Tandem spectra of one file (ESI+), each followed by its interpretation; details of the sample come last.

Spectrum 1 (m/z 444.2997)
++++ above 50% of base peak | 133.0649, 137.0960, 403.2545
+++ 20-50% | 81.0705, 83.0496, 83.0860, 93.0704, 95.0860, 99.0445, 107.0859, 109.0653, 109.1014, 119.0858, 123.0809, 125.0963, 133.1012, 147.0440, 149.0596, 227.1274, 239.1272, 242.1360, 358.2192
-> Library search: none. No confident formula. Fragments with one fitting formula: 119.0858 C9H11+, 109.1014 C8H13+, 109.0653 C7H9O+, 107.0859 C8H11+, 99.0445 C5H7O2+, 95.0860 C7H11+, 93.0704 C7H9+, 83.0860 C6H11+, 83.0496 C5H7O+, 81.0705 C6H9+. Retention 249 s.

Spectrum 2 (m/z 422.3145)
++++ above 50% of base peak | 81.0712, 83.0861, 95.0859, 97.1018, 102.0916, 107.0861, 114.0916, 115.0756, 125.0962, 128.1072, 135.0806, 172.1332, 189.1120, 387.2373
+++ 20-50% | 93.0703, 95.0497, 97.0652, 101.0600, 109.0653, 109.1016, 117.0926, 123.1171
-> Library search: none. No confident formula. Fragments with one fitting formula: 128.1072 C7H14NO+, 123.1171 C9H15+, 115.0756 C6H11O2+, 114.0916 C6H12NO+, 109.1016 C8H13+, 109.0653 C7H9O+, 107.0861 C8H11+, 102.0916 C5H12NO+, 101.0600 C5H9O2+, 97.1018 C7H13+, 97.0652 C6H9O+, 95.0859 C7H11+, 95.0497 C6H7O+, 93.0703 C7H9+, 83.0861 C6H11+. Retention 249 s.

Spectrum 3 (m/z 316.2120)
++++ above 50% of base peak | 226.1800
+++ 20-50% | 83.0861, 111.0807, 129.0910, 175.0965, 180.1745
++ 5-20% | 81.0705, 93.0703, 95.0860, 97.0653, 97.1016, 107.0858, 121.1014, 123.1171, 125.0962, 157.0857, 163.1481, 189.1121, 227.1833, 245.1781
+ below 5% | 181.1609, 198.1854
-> C16H30NO5+; most likely C16H29NO5 as [M+H]+. No structure assigned. (p = 0.90). Retention 250 s.
Chance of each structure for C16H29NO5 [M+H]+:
  CC(NC(=O)CCCCCCCCCCCC(=O)O)C(=O)O (in silico) 0.19
  none of these 0.81
Peaks:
  m/z 81.0705 C6H9+
  m/z 83.0861 C6H11+
  m/z 93.0703 C7H9+
  m/z 95.0860 C7H11+
  m/z 97.0653 C6H9O+
  m/z 97.1016 C7H13+
  m/z 107.0858 C8H11+
  m/z 111.0807 C7H11O+
  m/z 121.1014 C9H13+
  m/z 123.1171 C9H15+
  m/z 129.0910 C7H13O2+
  m/z 157.0857 C8H13O3+
  m/z 163.1481 C12H19+
  m/z 175.0965 C8H15O4+
  m/z 180.1745 C12H22N+
  m/z 189.1121 C9H17O4+
  m/z 198.1854 C12H24NO+
  m/z 226.1800 C13H24NO2+ (loss of C3H6O3)

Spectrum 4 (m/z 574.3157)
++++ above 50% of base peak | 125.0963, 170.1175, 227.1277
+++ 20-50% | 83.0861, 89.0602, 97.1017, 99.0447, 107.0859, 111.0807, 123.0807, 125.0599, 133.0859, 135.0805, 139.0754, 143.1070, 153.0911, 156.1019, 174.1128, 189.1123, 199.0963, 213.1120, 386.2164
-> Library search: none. Formula candidates: C27H48N3O8S+ 0.37; C28H49NO9P+ 0.09. Fragments with one fitting formula: 174.1128 C8H16NO3+, 156.1019 C8H14NO2+, 143.1070 C8H15O2+, 125.0599 C7H9O2+, 111.0807 C7H11O+, 107.0859 C8H11+, 99.0447 C5H7O2+, 97.1017 C7H13+, 89.0602 C4H9O2+, 83.0861 C6H11+. Commonly read as 89.0602 (polyethylene glycol unit), though other structures fit. Retention 255 s.

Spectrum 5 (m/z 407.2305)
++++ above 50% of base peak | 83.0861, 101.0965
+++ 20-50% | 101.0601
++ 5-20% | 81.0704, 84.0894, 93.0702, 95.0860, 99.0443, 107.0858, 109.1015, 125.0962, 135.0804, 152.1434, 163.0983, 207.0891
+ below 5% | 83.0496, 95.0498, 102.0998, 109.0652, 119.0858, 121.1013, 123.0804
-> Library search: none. No confident formula. Fragments with one fitting formula: 152.1434 C10H18N+, 109.1015 C8H13+, 107.0858 C8H11+, 101.0965 C6H13O+, 101.0601 C5H9O2+, 99.0443 C5H7O2+, 95.0860 C7H11+, 93.0702 C7H9+, 83.0861 C6H11+, 81.0704 C6H9+. Retention 259 s.

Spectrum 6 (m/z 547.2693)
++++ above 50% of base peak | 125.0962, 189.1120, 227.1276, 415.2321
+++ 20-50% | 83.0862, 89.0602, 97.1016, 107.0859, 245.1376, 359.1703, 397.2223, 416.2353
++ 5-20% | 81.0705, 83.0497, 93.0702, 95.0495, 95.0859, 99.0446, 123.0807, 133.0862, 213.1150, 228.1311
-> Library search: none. No confident formula. Fragments with one fitting formula: 107.0859 C8H11+, 99.0446 C5H7O2+, 97.1016 C7H13+, 95.0859 C7H11+, 95.0495 C6H7O+, 93.0702 C7H9+, 89.0602 C4H9O2+, 83.0862 C6H11+, 83.0497 C5H7O+, 81.0705 C6H9+. Commonly read as 89.0602 (polyethylene glycol unit), though other structures fit. Retention 260 s.

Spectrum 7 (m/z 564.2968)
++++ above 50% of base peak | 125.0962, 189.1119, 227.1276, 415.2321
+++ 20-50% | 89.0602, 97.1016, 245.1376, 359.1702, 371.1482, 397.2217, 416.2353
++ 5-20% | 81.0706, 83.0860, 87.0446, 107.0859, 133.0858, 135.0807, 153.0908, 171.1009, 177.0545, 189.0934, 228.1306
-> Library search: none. No confident formula. Fragments with one fitting formula: 107.0859 C8H11+, 97.1016 C7H13+, 89.0602 C4H9O2+, 87.0446 C4H7O2+, 83.0860 C6H11+, 81.0706 C6H9+. Commonly read as 89.0602 (polyethylene glycol unit), though other structures fit. Retention 260 s.

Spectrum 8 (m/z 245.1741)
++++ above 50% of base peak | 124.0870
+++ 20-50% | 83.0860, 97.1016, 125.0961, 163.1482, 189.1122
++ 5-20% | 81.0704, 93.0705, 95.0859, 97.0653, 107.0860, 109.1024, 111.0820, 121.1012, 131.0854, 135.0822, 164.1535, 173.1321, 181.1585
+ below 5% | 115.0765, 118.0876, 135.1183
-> Tentatively Brassylic acid, O=C(O)CCCCCCCCCCCC(=O)O or a related isomer (C13H24O4, [M+H]+). Class: Fatty Acyls. (p = 0.50). Retention 261 s.
Chance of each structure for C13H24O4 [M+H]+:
  Brassylic acid, O=C(O)CCCCCCCCCCCC(=O)O 0.50
  none of these 0.50
Peaks:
  m/z 81.0704 C6H9+
  m/z 83.0860 C6H11+
  m/z 93.0705 C7H9+
  m/z 95.0859 C7H11+
  m/z 97.0653 C6H9O+
  m/z 97.1016 C7H13+
  m/z 107.0860 C8H11+
  m/z 115.0765 C6H11O2+
  m/z 121.1012 C9H13+
  m/z 131.0854 C10H11+
  m/z 163.1482 C12H19+ (loss of CH6O4)
  m/z 173.1321 C13H17+ (loss of H8O4)
  m/z 181.1585 C12H21O+ (loss of CH2O2 + H2O)
  m/z 189.1122 C9H17O4+ (loss of C4H8)

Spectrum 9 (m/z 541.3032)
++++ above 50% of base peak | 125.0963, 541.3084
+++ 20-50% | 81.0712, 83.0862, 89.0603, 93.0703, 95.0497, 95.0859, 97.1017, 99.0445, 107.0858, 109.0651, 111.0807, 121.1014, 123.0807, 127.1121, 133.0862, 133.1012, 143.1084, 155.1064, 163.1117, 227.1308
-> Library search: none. No confident formula. Fragments with one fitting formula: 127.1121 C8H15O+, 121.1014 C9H13+, 111.0807 C7H11O+, 109.0651 C7H9O+, 107.0858 C8H11+, 99.0445 C5H7O2+, 97.1017 C7H13+, 95.0859 C7H11+, 95.0497 C6H7O+, 93.0703 C7H9+, 89.0603 C4H9O2+, 83.0862 C6H11+. Commonly read as 89.0603 (polyethylene glycol unit), though other structures fit. Retention 262 s.

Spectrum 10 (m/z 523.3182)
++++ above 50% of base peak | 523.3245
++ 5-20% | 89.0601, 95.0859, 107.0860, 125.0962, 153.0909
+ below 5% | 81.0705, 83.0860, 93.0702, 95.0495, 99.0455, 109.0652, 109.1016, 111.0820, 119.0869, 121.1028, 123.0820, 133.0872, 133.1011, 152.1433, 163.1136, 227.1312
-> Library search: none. No confident formula. Fragments with one fitting formula: 152.1433 C10H18N+, 109.1016 C8H13+, 109.0652 C7H9O+, 107.0860 C8H11+, 95.0859 C7H11+, 95.0495 C6H7O+, 93.0702 C7H9+, 89.0601 C4H9O2+, 83.0860 C6H11+, 81.0705 C6H9+. Commonly read as 89.0601 (polyethylene glycol unit), though other structures fit. Retention 267 s.

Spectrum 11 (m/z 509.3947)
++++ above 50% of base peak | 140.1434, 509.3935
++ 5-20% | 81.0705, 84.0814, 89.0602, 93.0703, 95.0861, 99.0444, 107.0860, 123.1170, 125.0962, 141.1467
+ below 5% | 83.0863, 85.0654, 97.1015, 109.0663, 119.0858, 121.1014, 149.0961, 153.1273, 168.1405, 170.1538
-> Tentative composition C29H53N2O5+. (p = 0.87). Retention 267 s.
Chance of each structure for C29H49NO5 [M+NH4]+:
  Lipstatin, CCCCCC=CCC=CCC(CC1OC(=O)C1CCCCCC)OC(=O)C(CC(C)C)NC=O 0.30
  none of these 0.70
Peaks:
  m/z 81.0705 C6H9+
  m/z 83.0863 C6H11+
  m/z 84.0814 C5H10N+
  m/z 85.0654 C5H9O+
  m/z 93.0703 C7H9+
  m/z 95.0861 C7H11+
  m/z 97.1015 C7H13+
  m/z 99.0444 C5H7O2+
  m/z 107.0860 C8H11+
  m/z 119.0858 C9H11+
  m/z 121.1014 C9H13+
  m/z 123.1170 C9H15+
  m/z 140.1434 C9H18N+
  m/z 149.0961 C10H13O+
  m/z 153.1273 C10H17O+
  m/z 170.1538 C10H20NO+
  m/z 509.3935 precursor

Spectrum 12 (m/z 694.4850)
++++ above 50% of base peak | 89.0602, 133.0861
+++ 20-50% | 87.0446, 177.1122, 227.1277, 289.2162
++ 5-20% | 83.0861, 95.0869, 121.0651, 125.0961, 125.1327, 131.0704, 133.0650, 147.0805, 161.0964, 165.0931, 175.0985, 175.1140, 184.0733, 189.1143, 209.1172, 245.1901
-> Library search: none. No confident formula. Fragments with one fitting formula: 131.0704 C6H11O3+, 125.1327 C9H17+, 121.0651 C8H9O+, 89.0602 C4H9O2+, 87.0446 C4H7O2+, 83.0861 C6H11+. Commonly read as 89.0602 (polyethylene glycol unit), though other structures fit. Retention 269 s.

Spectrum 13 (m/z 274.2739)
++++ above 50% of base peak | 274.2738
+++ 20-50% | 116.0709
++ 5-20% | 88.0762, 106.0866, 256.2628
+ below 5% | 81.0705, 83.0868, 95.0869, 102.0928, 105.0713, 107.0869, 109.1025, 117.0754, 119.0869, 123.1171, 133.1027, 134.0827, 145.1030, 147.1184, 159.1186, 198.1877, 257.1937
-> The ion is C16H36NO2+. Retention 269 s.

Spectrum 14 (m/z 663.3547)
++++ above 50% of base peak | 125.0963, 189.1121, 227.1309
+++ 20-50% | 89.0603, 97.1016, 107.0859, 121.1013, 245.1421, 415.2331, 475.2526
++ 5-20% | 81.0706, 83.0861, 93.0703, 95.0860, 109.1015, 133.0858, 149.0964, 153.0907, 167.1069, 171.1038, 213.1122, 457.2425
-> C32H55O14+; most likely C32H54O14 as [M+H]+. No structure assigned. (p = 0.89). Retention 270 s.
Peaks:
  m/z 81.0706 C6H9+
  m/z 83.0861 C6H11+
  m/z 89.0603 C4H9O2+
  m/z 93.0703 C7H9+
  m/z 95.0860 C7H11+
  m/z 97.1016 C7H13+
  m/z 107.0859 C8H11+
  m/z 109.1015 C8H13+
  m/z 121.1013 C9H13+
  m/z 149.0964 C10H13O+
  m/z 153.0907 C9H13O2+
  m/z 167.1069 C10H15O2+
  m/z 189.1121 C9H17O4+
  m/z 213.1122 C11H17O4+
  m/z 415.2331 C21H35O8+
  m/z 457.2425 C23H37O9+
  m/z 475.2526 C23H39O10+

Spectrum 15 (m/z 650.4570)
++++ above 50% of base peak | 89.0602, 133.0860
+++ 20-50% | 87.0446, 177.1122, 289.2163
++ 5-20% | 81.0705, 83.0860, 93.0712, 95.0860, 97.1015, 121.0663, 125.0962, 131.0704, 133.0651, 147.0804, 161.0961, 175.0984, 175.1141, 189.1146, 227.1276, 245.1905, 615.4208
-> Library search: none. No confident formula. Fragments with one fitting formula: 131.0704 C6H11O3+, 97.1015 C7H13+, 95.0860 C7H11+, 89.0602 C4H9O2+, 87.0446 C4H7O2+, 83.0860 C6H11+, 81.0705 C6H9+. Commonly read as 89.0602 (polyethylene glycol unit), though other structures fit. Retention 270 s.

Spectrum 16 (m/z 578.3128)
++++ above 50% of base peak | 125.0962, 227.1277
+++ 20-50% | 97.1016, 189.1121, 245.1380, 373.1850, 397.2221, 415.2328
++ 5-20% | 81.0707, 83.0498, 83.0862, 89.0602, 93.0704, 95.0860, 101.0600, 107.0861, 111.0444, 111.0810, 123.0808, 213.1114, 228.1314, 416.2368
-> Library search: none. No confident formula. Fragments with one fitting formula: 111.0810 C7H11O+, 111.0444 C6H7O2+, 107.0861 C8H11+, 101.0600 C5H9O2+, 97.1016 C7H13+, 95.0860 C7H11+, 93.0704 C7H9+, 89.0602 C4H9O2+, 83.0862 C6H11+, 83.0498 C5H7O+, 81.0707 C6H9+. Commonly read as 89.0602 (polyethylene glycol unit), though other structures fit. Retention 270 s.

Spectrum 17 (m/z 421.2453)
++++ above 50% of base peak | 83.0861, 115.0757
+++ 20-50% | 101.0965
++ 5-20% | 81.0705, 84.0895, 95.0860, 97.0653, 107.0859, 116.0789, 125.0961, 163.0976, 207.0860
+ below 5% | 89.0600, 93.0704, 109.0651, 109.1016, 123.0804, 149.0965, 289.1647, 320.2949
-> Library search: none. No confident formula. Fragments with one fitting formula: 115.0757 C6H11O2+, 107.0859 C8H11+, 101.0965 C6H13O+, 97.0653 C6H9O+, 95.0860 C7H11+, 83.0861 C6H11+, 81.0705 C6H9+. Retention 271 s.

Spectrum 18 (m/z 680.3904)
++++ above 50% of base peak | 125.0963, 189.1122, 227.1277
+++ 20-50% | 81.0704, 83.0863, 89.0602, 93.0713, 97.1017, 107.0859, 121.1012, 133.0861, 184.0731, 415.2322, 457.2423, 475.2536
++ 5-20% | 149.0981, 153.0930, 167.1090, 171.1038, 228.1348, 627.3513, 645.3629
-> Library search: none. No confident formula. Fragments with one fitting formula: 121.1012 C9H13+, 107.0859 C8H11+, 97.1017 C7H13+, 89.0602 C4H9O2+, 83.0863 C6H11+, 81.0704 C6H9+. Commonly read as 89.0602 (polyethylene glycol unit), though other structures fit. Retention 272 s.

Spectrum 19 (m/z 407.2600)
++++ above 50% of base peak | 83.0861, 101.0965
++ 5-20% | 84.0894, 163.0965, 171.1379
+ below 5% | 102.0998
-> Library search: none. No confident formula. Fragments with one fitting formula: 101.0965 C6H13O+, 83.0861 C6H11+. Retention 273 s.

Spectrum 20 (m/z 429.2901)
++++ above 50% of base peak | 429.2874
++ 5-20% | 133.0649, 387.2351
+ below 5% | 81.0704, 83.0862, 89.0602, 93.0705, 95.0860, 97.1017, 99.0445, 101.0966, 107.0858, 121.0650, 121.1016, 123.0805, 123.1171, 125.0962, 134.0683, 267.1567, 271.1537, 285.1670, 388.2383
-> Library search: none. No confident formula. Fragments with one fitting formula: 123.1171 C9H15+, 121.1016 C9H13+, 121.0650 C8H9O+, 107.0858 C8H11+, 101.0966 C6H13O+, 99.0445 C5H7O2+, 97.1017 C7H13+, 95.0860 C7H11+, 93.0705 C7H9+, 89.0602 C4H9O2+, 83.0862 C6H11+, 81.0704 C6H9+. Commonly read as 89.0602 (polyethylene glycol unit), though other structures fit. Retention 273 s.

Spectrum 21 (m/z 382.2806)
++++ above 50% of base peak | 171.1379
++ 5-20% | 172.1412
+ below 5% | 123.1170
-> C18H40NO7+; most likely C18H36O7 as [M+NH4]+. No structure assigned. (p = 0.83). Retention 274 s.
Chance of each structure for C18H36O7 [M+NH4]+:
  CCCCCCCC(=O)OCCOCCOCCOCCOCCO 0.25
  none of these 0.75
Peaks:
  m/z 123.1170 C9H15+
  m/z 171.1379 C10H19O2+

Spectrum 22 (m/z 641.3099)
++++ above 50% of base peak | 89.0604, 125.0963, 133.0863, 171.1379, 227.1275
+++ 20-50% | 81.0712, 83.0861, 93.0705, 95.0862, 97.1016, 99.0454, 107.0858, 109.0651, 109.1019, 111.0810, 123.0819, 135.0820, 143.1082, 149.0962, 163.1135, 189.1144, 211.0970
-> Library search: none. No confident formula. Fragments with one fitting formula: 149.0962 C10H13O+, 111.0810 C7H11O+, 109.1019 C8H13+, 109.0651 C7H9O+, 107.0858 C8H11+, 97.1016 C7H13+, 95.0862 C7H11+, 93.0705 C7H9+, 89.0604 C4H9O2+, 83.0861 C6H11+. Commonly read as 89.0604 (polyethylene glycol unit), though other structures fit. Retention 274 s.

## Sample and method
Source given for the study: environmental samples
Mass spectrometer: Q Exactive
Study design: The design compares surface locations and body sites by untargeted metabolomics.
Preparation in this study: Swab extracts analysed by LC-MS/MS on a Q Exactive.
This injection: area: Driver; material: car surface swab
Title: MS Human habitat Group 3
Accession: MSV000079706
